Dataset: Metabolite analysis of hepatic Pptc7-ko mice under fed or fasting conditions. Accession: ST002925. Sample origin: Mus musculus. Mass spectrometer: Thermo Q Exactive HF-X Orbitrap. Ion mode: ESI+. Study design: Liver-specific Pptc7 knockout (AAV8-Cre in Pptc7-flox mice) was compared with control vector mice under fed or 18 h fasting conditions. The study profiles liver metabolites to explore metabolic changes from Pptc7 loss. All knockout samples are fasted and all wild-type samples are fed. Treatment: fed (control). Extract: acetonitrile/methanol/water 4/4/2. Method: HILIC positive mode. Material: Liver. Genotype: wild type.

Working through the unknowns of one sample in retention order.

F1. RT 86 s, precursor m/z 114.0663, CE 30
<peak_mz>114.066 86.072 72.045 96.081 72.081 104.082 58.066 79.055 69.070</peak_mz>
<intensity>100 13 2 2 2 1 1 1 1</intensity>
<ann>"precursor" "C3H8N3+ (loss of CO)" "C3H6NO+ (loss of CH2N2)" "" "" "" "C3H8N+ (loss of CN2O)" "" ""</ann>
Assignment: Tentatively Creatinine, CN1CC(=O)NC1=N or a related isomer (C4H7N3O, [M+H]+). Likely class: Carboxylic acids and derivatives.
Structure candidates, most likely first: 0.27 Creatinine, CN1CC(=O)NC1=N as [M+H]+; 0.07 Creatine, CN(CC(=O)O)C(=N)N as [M+H-H2O]+; 0.66 something else

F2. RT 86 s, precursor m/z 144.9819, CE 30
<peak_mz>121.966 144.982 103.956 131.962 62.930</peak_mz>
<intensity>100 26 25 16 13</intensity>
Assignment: Reads as inorganic or metal-containing ion.

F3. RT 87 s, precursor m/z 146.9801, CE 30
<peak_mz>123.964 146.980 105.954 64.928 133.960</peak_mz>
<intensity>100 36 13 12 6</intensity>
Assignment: Reads as magnesium adduct ion (MgC2H4N2O2Cl+).

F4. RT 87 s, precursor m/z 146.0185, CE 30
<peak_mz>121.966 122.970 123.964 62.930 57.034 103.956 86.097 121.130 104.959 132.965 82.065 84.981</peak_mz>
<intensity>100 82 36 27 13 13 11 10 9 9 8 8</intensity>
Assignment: Reads as inorganic or metal-containing ion.

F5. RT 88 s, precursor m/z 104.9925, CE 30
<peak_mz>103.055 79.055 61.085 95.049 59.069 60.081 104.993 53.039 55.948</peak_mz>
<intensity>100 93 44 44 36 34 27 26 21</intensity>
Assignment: Unassigned. The spectrum may be mixed.

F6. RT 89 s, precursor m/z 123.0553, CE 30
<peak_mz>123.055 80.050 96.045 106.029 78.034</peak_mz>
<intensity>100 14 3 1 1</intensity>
<ann>"precursor" "C5H6N+ (loss of HNCO)" "C5H6NO+ (loss of HCN)" "C6H4NO+ (loss of NH3)" "C5H4N+ (loss of CH3NO)"</ann>
Assignment: [M+H]+ of C6H6N2O; probably Nicotinamide, NC(=O)c1cccnc1 or a near isomer. Likely class: Pyridines and derivatives.
Structure candidates for C6H6N2O [M+H]+, most likely first: 0.45 Nicotinamide, NC(=O)c1cccnc1; 0.55 something else

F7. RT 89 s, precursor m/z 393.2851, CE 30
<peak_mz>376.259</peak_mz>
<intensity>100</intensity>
<ann>"C21H34N3O3+ (loss of NH3)"</ann>
Assignment: Tentative composition C21H37N4O3+. This scan alone may not settle the call.
Structure candidates for C21H33N3O3 [M+NH4]+, most likely first: 0.28 CC(C)(C)C(=O)Nc1cc(NC(=O)C(C)(C)C)cc(NC(=O)C(C)(C)C)c1; 0.04 CC(C)(C)C(=O)Nc1ccc(NC(=O)C(C)(C)C)c(NC(=O)C(C)(C)C)c1; 0.03 CC(C)CC(=O)Nc1cc(NC(=O)C(C)(C)C)cc(NC(=O)C(C)(C)C)c1; 0.65 something else

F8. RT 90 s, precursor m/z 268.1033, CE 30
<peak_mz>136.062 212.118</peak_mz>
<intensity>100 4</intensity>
<ann>"C5H6N5+" ""</ann>
Assignment: Tentative composition C10H14N5O4+.

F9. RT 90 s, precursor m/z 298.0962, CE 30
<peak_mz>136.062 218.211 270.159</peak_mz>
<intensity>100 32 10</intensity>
<ann>"C5H6N5+" "" ""</ann>
Assignment: Tentatively 5'-methylthioadenosine, CSCC1OC(n2cnc3c(N)ncnc32)C(O)C1O (C11H15N5O3S, [M+H]+). Likely class: 5'-deoxyribonucleosides. The spectrum may be mixed.
Structure candidates for C11H15N5O3S [M+H]+, most likely first: 0.55 5'-methylthioadenosine, CSCC1OC(n2cnc3c(N)ncnc32)C(O)C1O; 0.45 something else

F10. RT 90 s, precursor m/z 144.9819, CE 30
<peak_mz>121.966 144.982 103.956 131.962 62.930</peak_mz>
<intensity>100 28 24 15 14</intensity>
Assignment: Reads as inorganic or metal-containing ion.

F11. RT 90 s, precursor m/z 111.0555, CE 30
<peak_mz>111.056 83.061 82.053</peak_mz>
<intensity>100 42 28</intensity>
<ann>"precursor" "C4H7N2+ (loss of CO)" ""</ann>
Assignment: Tentatively Imidazole-4-acetaldehyde, O=CCc1c[nH]cn1 (C5H6N2O, [M+H]+). Likely class: Azoles.
Structure candidates for C5H6N2O [M+H]+, most likely first: 0.59 Imidazole-4-acetaldehyde, O=CCc1c[nH]cn1; 0.41 something else

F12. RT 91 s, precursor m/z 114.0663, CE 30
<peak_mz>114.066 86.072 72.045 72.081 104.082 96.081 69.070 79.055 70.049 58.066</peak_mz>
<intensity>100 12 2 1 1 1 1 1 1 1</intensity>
<ann>"precursor" "C3H8N3+ (loss of CO)" "C3H6NO+ (loss of CH2N2)" "" "" "" "" "" "" "C3H8N+ (loss of CN2O)"</ann>
Assignment: Tentatively Creatinine, CN1CC(=O)NC1=N or a related isomer (C4H7N3O, [M+H]+). Likely class: Carboxylic acids and derivatives.
Structure candidates, most likely first: 0.27 Creatinine, CN1CC(=O)NC1=N as [M+H]+; 0.07 Creatine, CN(CC(=O)O)C(=N)N as [M+H-H2O]+; 0.66 something else

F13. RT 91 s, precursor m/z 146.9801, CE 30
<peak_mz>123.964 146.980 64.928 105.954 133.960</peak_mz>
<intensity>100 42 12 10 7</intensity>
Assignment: Reads as magnesium adduct ion (MgC2H4N2O2Cl+).

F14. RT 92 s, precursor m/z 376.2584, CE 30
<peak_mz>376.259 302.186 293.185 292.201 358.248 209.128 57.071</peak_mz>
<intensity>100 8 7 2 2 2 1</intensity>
<ann>"precursor" "C17H24N3O2+ (loss of C4H10O)" "C16H25N2O3+ (loss of C5H9N)" "C16H26N3O2+ (*Nc1cc(NC(=O)C(C)(C)C)cc(NC(=O)C(C)(C)C)c1)" "C21H32N3O2+ (loss of H2O)" "C11H17N2O2+" "C4H9+ (*C(C)(C)C)"</ann>
Assignment: [M+H]+ of C21H33N3O3, probably CC(C)(C)C(=O)Nc1cc(NC(=O)C(C)(C)C)cc(NC(=O)C(C)(C)C)c1. Likely class: Benzene and substituted derivatives.
Structure candidates for C21H33N3O3 [M+H]+, most likely first: 0.76 CC(C)(C)C(=O)Nc1cc(NC(=O)C(C)(C)C)cc(NC(=O)C(C)(C)C)c1; 0.24 something else

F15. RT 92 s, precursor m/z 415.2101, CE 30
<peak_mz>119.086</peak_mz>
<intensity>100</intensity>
<ann>"C9H11+"</ann>
Assignment: Tentative composition C24H31O6+.
Structure candidates for C24H32O7 [M+H-H2O]+, most likely first: 0.11 Schizandrin, COc1cc2c(c(OC)c1OC)-c1c(cc(OC)c(OC)c1OC)CC(C)(O)C(C)C2; 0.89 something else

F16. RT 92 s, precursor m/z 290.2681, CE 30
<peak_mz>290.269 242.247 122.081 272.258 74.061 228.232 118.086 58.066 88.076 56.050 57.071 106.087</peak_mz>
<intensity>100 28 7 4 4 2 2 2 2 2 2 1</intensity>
<ann>"precursor" "C15H32NO+ (loss of CH4O2)" "C4H12NO3+" "C16H34NO2+ (loss of H2O)" "C3H8NO+" "C14H30NO+ (loss of C2H6O2)" "C5H12NO2+" "C3H8N+" "C4H10NO+" "C3H6N+" "C4H9+" "C4H12NO2+"</ann>
Assignment: Tentatively N,N-bis(2-hydroxyethyl)dodecan-1-amine oxide, CCCCCCCCCCCC[N+]([O-])(CCO)CCO or a related isomer (C16H35NO3, [M+H]+). Likely class: Organonitrogen compounds.
Structure candidates for C16H35NO3 [M+H]+, most likely first: 0.30 N,N-bis(2-hydroxyethyl)dodecan-1-amine oxide, CCCCCCCCCCCC[N+]([O-])(CCO)CCO; 0.70 something else

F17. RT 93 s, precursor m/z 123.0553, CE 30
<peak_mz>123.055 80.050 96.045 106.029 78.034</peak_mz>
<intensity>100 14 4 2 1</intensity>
<ann>"precursor" "C5H6N+ (loss of HNCO)" "C5H6NO+ (loss of HCN)" "C6H4NO+ (loss of NH3)" "C5H4N+ (loss of CH3NO)"</ann>
Assignment: [M+H]+ of C6H6N2O; probably Nicotinamide, NC(=O)c1cccnc1 or a near isomer. Likely class: Pyridines and derivatives.
Structure candidates for C6H6N2O [M+H]+, most likely first: 0.45 Nicotinamide, NC(=O)c1cccnc1; 0.55 something else

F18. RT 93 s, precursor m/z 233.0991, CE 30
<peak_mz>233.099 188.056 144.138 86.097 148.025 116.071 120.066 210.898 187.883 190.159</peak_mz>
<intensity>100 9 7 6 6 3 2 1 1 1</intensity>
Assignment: Small ions: 116.071 C5H10NO2+.

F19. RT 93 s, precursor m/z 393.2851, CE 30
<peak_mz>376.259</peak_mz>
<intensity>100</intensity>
<ann>"C21H34N3O3+ (loss of NH3)"</ann>
Assignment: Tentative composition C21H37N4O3+. This scan alone may not settle the call.
Structure candidates for C21H33N3O3 [M+NH4]+, most likely first: 0.28 CC(C)(C)C(=O)Nc1cc(NC(=O)C(C)(C)C)cc(NC(=O)C(C)(C)C)c1; 0.04 CC(C)(C)C(=O)Nc1ccc(NC(=O)C(C)(C)C)c(NC(=O)C(C)(C)C)c1; 0.03 CC(C)CC(=O)Nc1cc(NC(=O)C(C)(C)C)cc(NC(=O)C(C)(C)C)c1; 0.65 something else

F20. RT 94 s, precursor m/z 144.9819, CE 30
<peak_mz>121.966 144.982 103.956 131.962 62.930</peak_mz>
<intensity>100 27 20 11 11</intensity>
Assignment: Reads as inorganic or metal-containing ion.

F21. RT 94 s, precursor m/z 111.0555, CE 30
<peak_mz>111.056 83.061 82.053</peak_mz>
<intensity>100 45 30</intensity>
<ann>"precursor" "C4H7N2+ (loss of CO)" ""</ann>
Assignment: Tentatively Imidazole-4-acetaldehyde, O=CCc1c[nH]cn1 (C5H6N2O, [M+H]+). Likely class: Azoles.
Structure candidates for C5H6N2O [M+H]+, most likely first: 0.59 Imidazole-4-acetaldehyde, O=CCc1c[nH]cn1; 0.41 something else

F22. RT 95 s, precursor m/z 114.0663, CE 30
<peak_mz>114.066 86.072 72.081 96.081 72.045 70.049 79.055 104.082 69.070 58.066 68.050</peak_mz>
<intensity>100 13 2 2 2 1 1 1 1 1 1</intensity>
<ann>"precursor" "C3H8N3+ (loss of CO)" "" "" "C3H6NO+ (loss of CH2N2)" "" "" "" "" "C3H8N+ (loss of CN2O)" ""</ann>
Assignment: Tentatively Creatinine, CN1CC(=O)NC1=N or a related isomer (C4H7N3O, [M+H]+). Likely class: Carboxylic acids and derivatives.
Structure candidates, most likely first: 0.26 Creatinine, CN1CC(=O)NC1=N as [M+H]+; 0.07 Creatine, CN(CC(=O)O)C(=N)N as [M+H-H2O]+; 0.67 something else

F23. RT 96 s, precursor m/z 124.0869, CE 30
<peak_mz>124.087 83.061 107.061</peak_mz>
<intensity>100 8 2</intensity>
<ann>"precursor" "C4H7N2+ (loss of C2H3N)" "C6H7N2+ (loss of NH3)"</ann>
Assignment: Composition C6H10N3+; not identified further. This scan alone may not settle the call.

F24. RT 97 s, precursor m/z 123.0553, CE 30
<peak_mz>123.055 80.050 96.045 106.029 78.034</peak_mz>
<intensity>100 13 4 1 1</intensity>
<ann>"precursor" "C5H6N+ (loss of HNCO)" "C5H6NO+ (loss of HCN)" "C6H4NO+ (loss of NH3)" "C5H4N+ (loss of CH3NO)"</ann>
Assignment: [M+H]+ of C6H6N2O; probably Nicotinamide, NC(=O)c1cccnc1 or a near isomer. Likely class: Pyridines and derivatives.
Structure candidates for C6H6N2O [M+H]+, most likely first: 0.45 Nicotinamide, NC(=O)c1cccnc1; 0.55 something else

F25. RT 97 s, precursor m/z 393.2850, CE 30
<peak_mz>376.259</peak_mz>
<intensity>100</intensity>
<ann>"C21H34N3O3+ (loss of NH3)"</ann>
Assignment: Tentative composition C21H37N4O3+. This scan alone may not settle the call.
Structure candidates for C21H33N3O3 [M+NH4]+, most likely first: 0.28 CC(C)(C)C(=O)Nc1cc(NC(=O)C(C)(C)C)cc(NC(=O)C(C)(C)C)c1; 0.04 CC(C)(C)C(=O)Nc1ccc(NC(=O)C(C)(C)C)c(NC(=O)C(C)(C)C)c1; 0.03 CC(C)CC(=O)Nc1cc(NC(=O)C(C)(C)C)cc(NC(=O)C(C)(C)C)c1; 0.65 something else
